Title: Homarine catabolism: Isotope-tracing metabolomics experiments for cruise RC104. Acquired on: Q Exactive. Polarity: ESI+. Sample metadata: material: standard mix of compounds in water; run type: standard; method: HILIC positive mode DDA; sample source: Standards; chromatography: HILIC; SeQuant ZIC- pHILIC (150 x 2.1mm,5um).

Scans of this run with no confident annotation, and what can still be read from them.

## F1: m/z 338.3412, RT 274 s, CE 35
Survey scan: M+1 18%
57.0707;23 = C4H9+
69.0706;33 = C5H9+
71.0862;16 = C5H11+
81.0705;17 = C6H9+
83.0861;34 = C6H11+
95.0860;17 = C7H11+
97.1016;28 = C7H13+
109.1016;12 = C8H13+
111.1172;14 = C8H15+
121.1013;13 = C9H13+
135.1168;12 = C10H15+
303.3042;16
321.3150;28
338.3415;100 = precursor
-> Likely formula C22H43NO ([M+H]+, ion C22H44NO+). Class: Fatty Acyls.

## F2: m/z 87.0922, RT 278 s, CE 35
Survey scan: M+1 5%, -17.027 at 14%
53.0394;3
58.0660;4
70.0658;100 = C4H8N+ (loss of NH3)
87.0923;26 = precursor
-> Likely formula C4H10N2 ([M+H]+, ion C4H11N2+).

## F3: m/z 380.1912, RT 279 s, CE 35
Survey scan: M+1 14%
81.0039;11
85.0289;20 = C4H5O2+
131.0704;100 = C6H11O3+
195.1226;13 = C8H19O5+
336.2992;10
-> Ion formula probably C16H30NO9+.

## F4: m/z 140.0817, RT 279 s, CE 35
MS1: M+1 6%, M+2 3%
58.0658;2
73.9716;1
75.8810;1
81.0453;66 = C4H5N2+ (loss of C2H5NO)
109.9867;1
116.9721;2
122.0715;38 = C6H8N3+ (loss of H2O)
122.0965;1
140.0818;100 = precursor
-> [M+H]+ of C6H9N3O, probably 4-Amino-5-hydroxymethyl-2-methylpyrimidine, Cc1ncc(CO)c(=N)[nH]1. Class: Diazines.
Ranked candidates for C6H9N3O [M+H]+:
  4-Amino-5-hydroxymethyl-2-methylpyrimidine, Cc1ncc(CO)c(=N)[nH]1 (80%)
  not listed (20%)

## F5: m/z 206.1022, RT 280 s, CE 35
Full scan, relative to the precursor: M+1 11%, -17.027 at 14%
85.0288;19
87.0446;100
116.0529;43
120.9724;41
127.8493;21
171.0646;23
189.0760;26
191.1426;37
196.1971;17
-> Composition C8H16NO5+; not identified further. This scan alone may not settle the call.

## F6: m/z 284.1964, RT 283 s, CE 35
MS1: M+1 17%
50.0100;10
51.9880;10
73.0588;10
132.9131;10
193.1333;26 = C11H17N2O+ (loss of C3H9NO2)
221.2580;21
221.2693;21
239.1391;100 = C12H19N2O3+ (loss of C2H7N)
267.1700;15
284.1977;11 = precursor
-> Composition C14H26N3O3+; not identified further. This scan alone may not settle the call.

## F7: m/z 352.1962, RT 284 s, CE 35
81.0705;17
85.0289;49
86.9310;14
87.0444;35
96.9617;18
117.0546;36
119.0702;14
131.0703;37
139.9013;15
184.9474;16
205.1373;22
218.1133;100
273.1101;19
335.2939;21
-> Low-mass fragments fit 131.0703 C6H11O3+, 119.0702 C5H11O3+, 117.0546 C5H9O3+, 87.0444 C4H7O2+, 85.0289 C4H5O2+, 81.0705 C6H9+. No confident formula. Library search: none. The spectrum may be mixed.

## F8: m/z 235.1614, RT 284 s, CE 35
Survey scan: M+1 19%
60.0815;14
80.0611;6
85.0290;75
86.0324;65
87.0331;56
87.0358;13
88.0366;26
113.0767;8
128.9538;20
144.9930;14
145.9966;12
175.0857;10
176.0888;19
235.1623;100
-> Losses from the precursor: C3H9N to 176.0888. No confident formula. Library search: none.

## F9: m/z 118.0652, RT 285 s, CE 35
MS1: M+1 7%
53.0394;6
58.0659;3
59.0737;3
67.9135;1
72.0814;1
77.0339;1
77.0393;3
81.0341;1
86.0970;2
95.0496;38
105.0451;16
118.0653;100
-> Ion formula probably C8H8N+.

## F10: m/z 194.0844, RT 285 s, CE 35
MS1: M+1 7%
58.0659;5 = C3H8N+
59.0499;1
70.0657;2
71.0736;7
72.0814;74 = C4H10N+
84.0813;1
113.0993;1
123.0111;25 = C3H7O3S+ (loss of C4H9N)
135.0440;14
141.0215;3
147.0803;14
148.1121;2
164.0374;2
194.0844;100 = precursor
-> Ion formula probably C7H16NO3S+.

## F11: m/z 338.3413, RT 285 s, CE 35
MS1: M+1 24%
57.0706;21 = C4H9+
69.0705;31 = C5H9+
71.0862;16 = C5H11+
81.0704;14 = C6H9+
83.0861;30 = C6H11+
95.0860;13 = C7H11+
97.1016;26 = C7H13+
109.1014;12 = C8H13+
114.0914;10 = C6H12NO+
121.1013;11 = C9H13+
135.1169;11 = C10H15+
303.3040;16
321.3150;22
338.3413;100 = precursor
-> Likely formula C22H43NO ([M+H]+, ion C22H44NO+). Class: Fatty Acyls.

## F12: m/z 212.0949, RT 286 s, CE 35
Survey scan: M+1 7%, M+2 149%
58.0659;1 = C3H8N+
59.0498;1 = C3H7O+
72.0815;5 = C4H10N+
88.0762;1 = C4H10NO+
90.0918;10 = C4H12NO+
123.0112;8 = C3H7O3S+ (loss of C4H11NO)
168.0688;4 = C5H14NO3S+ (loss of C2H4O)
212.0950;100 = precursor
-> Composition C7H18NO4S+; not identified further. Class: Organic sulfonic acids and derivatives.
Ranked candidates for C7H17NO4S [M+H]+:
  C[N+](C)(CCO)CCCS(=O)(=O)[O-] (30%)
  not listed (70%)

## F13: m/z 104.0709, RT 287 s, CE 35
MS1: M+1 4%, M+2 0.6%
57.0342;26 = C3H5O+ (loss of CH5NO)
58.0660;10 = C3H8N+ (loss of CH2O2)
86.0606;100 = C4H8NO+ (loss of H2O)
104.0710;88 = precursor
-> [M+H]+ of C4H9NO2, probably 3-aminoisobutanoic acid, CC(CN)C(=O)O.
Ranked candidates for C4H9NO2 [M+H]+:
  3-aminoisobutanoic acid, CC(CN)C(=O)O (80%)
  not listed (20%)

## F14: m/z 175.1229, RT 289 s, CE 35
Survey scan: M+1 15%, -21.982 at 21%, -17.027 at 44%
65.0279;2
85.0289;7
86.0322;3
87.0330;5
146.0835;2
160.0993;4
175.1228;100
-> Ion formula probably C11H15N2+.

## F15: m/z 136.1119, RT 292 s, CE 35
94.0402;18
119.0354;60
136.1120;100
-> Ion formula probably C9H14N+. The spectrum may be mixed.

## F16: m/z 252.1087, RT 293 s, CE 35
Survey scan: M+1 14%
73.0289;1
99.0445;3
117.0548;8 = C5H9O3+
136.0617;100 = C5H6N5+
252.1090;9 = precursor
-> Tentatively Deoxyadenosine, Nc1ncnc2c1ncn2C1CC(O)C(CO)O1 (C10H13N5O3, [M+H]+).
Ranked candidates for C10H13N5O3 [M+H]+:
  Deoxyadenosine, Nc1ncnc2c1ncn2C1CC(O)C(CO)O1 (56%)
  5'-deoxyadenosine, CC1OC(n2cnc3c(N)ncnc32)C(O)C1O (5%)
  not listed (39%)

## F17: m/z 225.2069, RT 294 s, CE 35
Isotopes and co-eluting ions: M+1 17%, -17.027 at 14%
70.0659;27 = C4H8N+
83.8921;4
96.0813;100 = C6H10N+
113.1076;15 = C6H13N2+
139.1229;25 = C8H15N2+ (loss of C4H10N2)
149.1930;4
160.8430;4
162.2011;4
165.1387;9 = C10H17N2+ (loss of C2H8N2)
179.1184;5
208.1698;10
208.1807;73 = C12H22N3+ (loss of NH3)
214.1312;66
225.2073;67 = precursor
-> Likely formula C12H24N4 ([M+H]+, ion C12H25N4+).
Ranked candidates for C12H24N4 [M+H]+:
  CC1CC2NC(C)NC3NC(C)CC(N1)C23 (14%)
  5,12-dimethyl-1,4,8,11-tetrazacyclotetradeca-4,11-diene, CC1=NCCNCCC(C)=NCCNCC1 (10%)
  CC1CC2NC(C)CC3NC(C)CC(N1)N32 (4%)
  not listed (72%)

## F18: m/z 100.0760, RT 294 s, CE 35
55.0549;2 = C4H7+ (loss of CH3NO)
57.0706;1 = C4H9+ (loss of HNCO)
58.0295;2 = C2H4NO+ (loss of C3H6)
58.0658;1 = C3H8N+ (loss of C2H2O)
69.0342;2 = C4H5O+ (loss of CH5N)
71.0497;1 = C4H7O+ (loss of CH3N)
72.0450;8 = C3H6NO+ (loss of C2H4)
72.0814;1 = C4H10N+ (loss of CO)
82.0657;3 = C5H8N+ (loss of H2O)
83.0246;1
83.0497;2 = C5H7O+ (loss of NH3)
83.0861;3
100.0761;100 = precursor
-> Likely formula C5H9NO ([M+H]+, ion C5H10NO+).
Ranked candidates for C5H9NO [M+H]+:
  Butyl isocyanate, CCCCN=C=O (17%)
  4-ethylazetidin-2-one, CCC1CC(=O)N1 (7%)
  not listed (76%)

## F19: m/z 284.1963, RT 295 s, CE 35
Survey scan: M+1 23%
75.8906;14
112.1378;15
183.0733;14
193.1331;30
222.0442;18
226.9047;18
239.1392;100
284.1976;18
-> Ion formula probably C14H26N3O3+. This scan alone may not settle the call.

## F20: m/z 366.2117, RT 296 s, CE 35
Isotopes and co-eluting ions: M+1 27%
55.0550;10 = C4H7+
80.9384;9
85.0290;92 = C4H5O2+
87.0445;47 = C4H7O2+
114.1221;10
115.0757;37 = C6H11O2+
131.0703;100 = C6H11O3+
133.0862;18 = C6H13O3+
194.1373;9
301.9957;14
366.2129;12 = precursor
-> Likely formula C16H28O8 ([M+NH4]+, ion C16H32NO8+).

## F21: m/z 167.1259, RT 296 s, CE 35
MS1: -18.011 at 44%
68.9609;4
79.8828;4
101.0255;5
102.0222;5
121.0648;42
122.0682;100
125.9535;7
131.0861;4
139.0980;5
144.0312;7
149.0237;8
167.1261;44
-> Losses from the precursor: C2H7N to 122.0682. No confident formula. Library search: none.

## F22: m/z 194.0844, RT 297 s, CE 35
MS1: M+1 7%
58.0659;4 = C3H8N+
59.0498;2
70.0657;1
71.0737;6
72.0815;66 = C4H10N+
123.0112;21 = C3H7O3S+ (loss of C4H9N)
135.0441;14
141.0215;2
147.0805;13
148.1118;1
149.0596;1
164.0377;1
165.1020;1
194.0845;100 = precursor
-> Ion formula probably C7H16NO3S+.

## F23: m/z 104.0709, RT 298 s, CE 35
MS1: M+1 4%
57.0343;28 = C3H5O+ (loss of CH5NO)
58.0659;8 = C3H8N+ (loss of CH2O2)
62.9298;5
74.8997;4
75.9361;5
86.0606;100 = C4H8NO+ (loss of H2O)
104.0709;91 = precursor
-> [M+H]+ of C4H9NO2, probably 3-aminoisobutanoic acid, CC(CN)C(=O)O.
Ranked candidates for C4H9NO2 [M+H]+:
  3-aminoisobutanoic acid, CC(CN)C(=O)O (80%)
  not listed (20%)

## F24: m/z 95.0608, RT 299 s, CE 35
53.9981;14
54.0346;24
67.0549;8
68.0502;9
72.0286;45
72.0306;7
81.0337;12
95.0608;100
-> Low-mass fragments fit 67.0549 C5H7+. No confident formula. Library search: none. The spectrum may be mixed.

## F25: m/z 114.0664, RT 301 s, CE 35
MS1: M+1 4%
69.0706;1
70.0658;1
71.0692;1
72.0450;1 = C3H6NO+ (loss of CH2N2)
79.0549;1
86.0718;10 = C3H8N3+ (loss of CO)
96.0812;1
104.0822;4
114.0664;100 = precursor
-> Tentatively Creatinine, CN1CC(=O)NC1=N or a related isomer (C4H7N3O, [M+H]+). Class: Carboxylic acids and derivatives.
Ranked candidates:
  Creatinine, CN1CC(=O)NC1=N as [M+H]+ (27%)
  Creatine, CN(CC(=O)O)C(=N)N as [M+H-H2O]+ (7%)
  not listed (66%)

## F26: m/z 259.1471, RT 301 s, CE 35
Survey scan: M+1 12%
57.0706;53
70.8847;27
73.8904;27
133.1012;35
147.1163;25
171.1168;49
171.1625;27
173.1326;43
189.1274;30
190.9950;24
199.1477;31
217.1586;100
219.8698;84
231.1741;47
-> Low-mass fragments fit 133.1012 C10H13+. No confident formula. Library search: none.

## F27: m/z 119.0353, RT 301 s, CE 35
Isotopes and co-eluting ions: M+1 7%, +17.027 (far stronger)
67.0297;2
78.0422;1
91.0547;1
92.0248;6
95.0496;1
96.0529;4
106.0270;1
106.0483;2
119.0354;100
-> Composition C5H3N4+; not identified further. Another ion of the same compound would help confirm this.

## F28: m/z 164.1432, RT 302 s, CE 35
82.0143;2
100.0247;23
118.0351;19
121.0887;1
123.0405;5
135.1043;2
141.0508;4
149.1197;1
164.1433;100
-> Ion formula probably C11H18N+. The call may need more than this one scan. The spectrum may be mixed.

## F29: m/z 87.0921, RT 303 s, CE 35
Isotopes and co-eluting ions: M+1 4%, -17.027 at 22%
53.0394;3
58.0660;2
70.0658;100 = C4H8N+ (loss of NH3)
87.0923;25 = precursor
-> Likely formula C4H10N2 ([M+H]+, ion C4H11N2+).
Ranked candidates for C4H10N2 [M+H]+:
  2-methylprop-1-ene-1,1-diamine, CC(C)=C(N)N (11%)
  1-imino-2-methylpropan-2-amine, CC(C)(N)C=N (4%)
  but-3-ene-1,1-diamine, C=CCC(N)N (4%)
  2-(methylideneamino)propan-2-amine, C=NC(C)(C)N (4%)
  pyrrolidin-3-amine, NC1CCNC1 (3%)
  not listed (74%)
